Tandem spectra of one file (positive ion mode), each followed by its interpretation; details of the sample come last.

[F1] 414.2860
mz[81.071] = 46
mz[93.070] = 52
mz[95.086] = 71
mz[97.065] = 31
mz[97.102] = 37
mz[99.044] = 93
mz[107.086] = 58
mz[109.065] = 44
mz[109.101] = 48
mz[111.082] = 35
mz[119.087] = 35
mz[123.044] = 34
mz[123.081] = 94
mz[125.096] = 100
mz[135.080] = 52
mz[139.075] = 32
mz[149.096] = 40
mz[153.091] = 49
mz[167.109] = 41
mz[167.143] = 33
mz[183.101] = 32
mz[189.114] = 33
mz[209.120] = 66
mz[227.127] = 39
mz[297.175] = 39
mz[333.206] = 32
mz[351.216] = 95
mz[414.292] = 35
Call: By mass alone: 123.044 C7H7O2+, 109.101 C8H13+, 109.065 C7H9O+, 107.086 C8H11+, 99.044 C5H7O2+, 97.102 C7H13+, 97.065 C6H9O+, 95.086 C7H11+, 93.070 C7H9+, 81.071 C6H9+. Tentative formulas, best first: C22H40NO6+, score 0.17. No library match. Elutes at 3.8 min.

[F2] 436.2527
mz[83.085] = 39 <C6H11+>
mz[93.069] = 7 <C7H9+>
mz[95.085] = 7 <C7H11+>
mz[97.102] = 28 <C7H13+>
mz[107.086] = 11 <C8H11+>
mz[111.081] = 28 <C7H11O+>
mz[125.096] = 52
mz[129.091] = 7 <C7H13O2+>
mz[135.080] = 8
mz[139.075] = 9 <C8H11O2+>
mz[153.091] = 8 <C9H13O2+>
mz[157.086] = 24 <C8H13O3+>
mz[171.102] = 13 <C9H15O3+>
mz[175.096] = 56 <C8H15O4+>
mz[189.112] = 58 <C9H17O4+>
mz[190.115] = 6
mz[213.112] = 77 <C11H17O4+>
mz[214.115] = 11
mz[227.127] = 89 <C12H19O4+>
mz[228.131] = 14
mz[231.122] = 94 <C11H19O5+>
mz[232.126] = 15
mz[245.138] = 100 <C12H21O5+>
mz[246.141] = 16
mz[383.206] = 28 <C20H31O7+ (2 H2O + NH3 lost)>
mz[384.209] = 8
mz[401.217] = 77 <C20H33O8+ (H2O + NH3 lost)>
mz[402.220] = 24
Call: Best ion formula, uncertain: C20H38NO9+. Elutes at 3.8 min.

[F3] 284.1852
mz[81.034] = 11 <C5H5O+>
mz[81.070] = 17 <C6H9+>
mz[83.086] = 11 <C6H11+>
mz[93.070] = 12 <C7H9+>
mz[95.051] = 13
mz[95.086] = 21 <C7H11+>
mz[97.065] = 12 <C6H9O+>
mz[99.081] = 11 <C6H11O+>
mz[105.034] = 28 <C7H5O+>
mz[107.086] = 12 <C8H11+>
mz[109.065] = 12 <C7H9O+>
mz[109.101] = 11 <C8H13+>
mz[111.081] = 14 <C7H11O+>
mz[117.091] = 11 <C6H13O2+>
mz[119.086] = 13 <C9H11+>
mz[121.065] = 11 <C8H9O+>
mz[121.101] = 11
mz[123.081] = 12
mz[133.101] = 10
mz[135.080] = 17
mz[163.075] = 100
mz[164.079] = 14
mz[193.122] = 16 <C12H17O2+ (C3H9NO2 lost)>
mz[197.117] = 12 <C11H17O3+ (C4H9NO lost)>
mz[207.138] = 21 <C13H19O2+ (C2H7NO2 lost)>
mz[225.091] = 16
mz[253.086] = 35
mz[267.163] = 11
Call: Best ion formula, uncertain: C15H26NO4+. Elutes at 3.8 min.
Candidates for C15H22O4 [M+NH4]+, with the chance of each: 4,8-Dihydroxyeudesm-7(11)-en-12,8-olide, CC1=C2CC3C(C)(O)CCCC3(C)CC2(O)OC1=O (0.18); CC1=CC2OC3(O)C(O)CC(C)(C2(C)CC1)C31CO1 (0.04); none of these (0.78)

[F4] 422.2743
mz[79.055] = 12 <C6H7+>
mz[81.070] = 11 <C6H9+>
mz[83.086] = 19 <C6H11+>
mz[93.070] = 7 <C7H9+>
mz[97.102] = 60 <C7H13+>
mz[98.105] = 6
mz[107.086] = 27 <C8H11+>
mz[109.065] = 5 <C7H9O+>
mz[111.081] = 5 <C7H11O+>
mz[125.096] = 100
mz[126.099] = 9
mz[135.080] = 8
mz[143.107] = 16 <C8H15O2+>
mz[153.091] = 11 <C9H13O2+>
mz[171.102] = 15 <C9H15O3+>
mz[189.112] = 95 <C9H17O4+>
mz[190.115] = 11
mz[199.133] = 6 <C11H19O3+>
mz[217.143] = 99 <C11H21O4+>
mz[218.147] = 12
mz[227.128] = 43 <C12H19O4+>
mz[228.131] = 7
mz[245.138] = 92 <C12H21O5+>
mz[246.141] = 17
mz[369.227] = 24 <C20H33O6+ (2 H2O + NH3 lost)>
mz[370.231] = 7
mz[387.237] = 89 <C20H35O7+ (H2O + NH3 lost)>
mz[388.241] = 25
Call: Best ion formula, uncertain: C20H40NO8+. Elutes at 3.8 min.

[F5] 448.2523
mz[79.055] = 7 <C6H7+>
mz[81.070] = 12 <C6H9+>
mz[83.050] = 6 <C5H7O+>
mz[93.070] = 7 <C7H9+>
mz[95.050] = 6 <C6H7O+>
mz[95.086] = 13 <C7H11+>
mz[97.102] = 16 <C7H13+>
mz[99.045] = 9 <C5H7O2+>
mz[105.070] = 6 <C8H9+>
mz[107.086] = 11 <C8H11+>
mz[109.065] = 6 <C7H9O+>
mz[109.101] = 8 <C8H13+>
mz[123.081] = 40
mz[125.096] = 29
mz[135.080] = 8
mz[141.091] = 10 <C8H13O2+>
mz[151.075] = 9 <C9H11O2+>
mz[153.091] = 6 <C9H13O2+>
mz[171.102] = 6 <C9H15O3+>
mz[187.097] = 14 <C9H15O4+>
mz[189.112] = 27 <C9H17O4+>
mz[227.128] = 100 <C12H19O4+>
mz[228.131] = 15
mz[243.122] = 17 <C12H19O5+>
mz[245.138] = 24 <C12H21O5+>
mz[333.167] = 7
mz[413.216] = 55 <C21H33O8+ (H2O + NH3 lost)>
mz[414.220] = 16
Call: Best ion formula, uncertain: C21H38NO9+. Elutes at 3.8 min.

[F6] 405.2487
mz[79.055] = 13 <C6H7+>
mz[81.070] = 12 <C6H9+>
mz[83.086] = 20 <C6H11+>
mz[93.070] = 4 <C7H9+>
mz[95.086] = 4 <C7H11+>
mz[97.102] = 71 <C7H13+>
mz[98.105] = 6
mz[107.086] = 26 <C8H11+>
mz[125.096] = 100
mz[126.100] = 10
mz[135.080] = 7
mz[143.107] = 12 <C8H15O2+>
mz[153.091] = 12 <C9H13O2+>
mz[171.101] = 17 <C9H15O3+>
mz[189.112] = 84 <C9H17O4+>
mz[190.115] = 10
mz[199.132] = 5 <C11H19O3+>
mz[217.143] = 66 <C11H21O4+>
mz[218.147] = 10
mz[227.127] = 40 <C12H19O4+>
mz[228.131] = 6
mz[245.138] = 64 <C12H21O5+>
mz[246.141] = 10
mz[369.227] = 18 <C20H33O6+ (2 H2O lost)>
mz[370.231] = 5
mz[371.205] = 7 <C19H31O7+ (CH6O lost)>
mz[387.237] = 52 <C20H35O7+ (H2O lost)>
mz[388.241] = 17
Call: Best ion formula, uncertain: C20H37O8+. Elutes at 3.8 min.

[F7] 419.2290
mz[81.070] = 8 <C6H9+>
mz[83.086] = 58 <C6H11+>
mz[93.070] = 13 <C7H9+>
mz[95.086] = 8 <C7H11+>
mz[97.102] = 43 <C7H13+>
mz[107.086] = 17 <C8H11+>
mz[111.081] = 42 <C7H11O+>
mz[125.096] = 70
mz[135.080] = 10
mz[139.075] = 12 <C8H11O2+>
mz[153.091] = 10 <C9H13O2+>
mz[157.086] = 23 <C8H13O3+>
mz[167.070] = 12 <C9H11O3+>
mz[171.102] = 11 <C9H15O3+>
mz[175.096] = 57 <C8H15O4+>
mz[189.112] = 60 <C9H17O4+>
mz[190.115] = 8
mz[213.112] = 84 <C11H17O4+>
mz[214.115] = 13
mz[227.128] = 100 <C12H19O4+>
mz[228.131] = 16
mz[231.122] = 46 <C11H19O5+>
mz[245.138] = 45 <C12H21O5+>
mz[246.141] = 7
mz[383.205] = 23 <C20H31O7+ (2 H2O lost)>
mz[384.209] = 8
mz[401.217] = 69 <C20H33O8+ (H2O lost)>
mz[402.220] = 20
Call: Best ion formula, uncertain: C20H35O9+. Elutes at 3.8 min.

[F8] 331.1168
mz[81.070] = 8 <C6H9+>
mz[85.065] = 7 <C5H9O+>
mz[93.070] = 8 <C7H9+>
mz[95.086] = 8 <C7H11+>
mz[99.044] = 8 <C5H7O2+>
mz[107.086] = 6 <C8H11+>
mz[109.065] = 8 <C7H9O+>
mz[109.102] = 6 <C8H13+>
mz[123.081] = 10
mz[125.096] = 8
mz[133.101] = 7
mz[135.080] = 6
mz[137.060] = 48 <C8H9O2+>
mz[149.060] = 21 <C9H9O2+>
mz[151.112] = 9 <C10H15O+>
mz[165.072] = 6
mz[167.070] = 50 <C9H11O3+>
mz[169.122] = 7
mz[175.114] = 7
mz[181.065] = 6 <C13H9O+>
mz[183.083] = 10
mz[211.075] = 13 <C14H11O2+>
mz[233.153] = 11
mz[243.101] = 7 <C15H15O3+ (C3H4O3 lost)>
mz[251.164] = 24
mz[271.096] = 9 <C16H15O4+ (C2H4O2 lost)>
mz[288.099] = 15 <C16H16O5+•>
mz[331.117] = 100 <C18H19O6+ (precursor)>
Call: Ion C18H19O6+, likely [M+H]+ of C18H18O6; structure open. Elutes at 3.8 min.

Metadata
Listed for the study as a whole: Homo sapiens, environmental samples
Instrument: Orbitrap (Q-Exactive)
Study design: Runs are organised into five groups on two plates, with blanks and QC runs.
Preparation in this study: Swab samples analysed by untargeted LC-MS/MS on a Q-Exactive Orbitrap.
Material: swab
Accession: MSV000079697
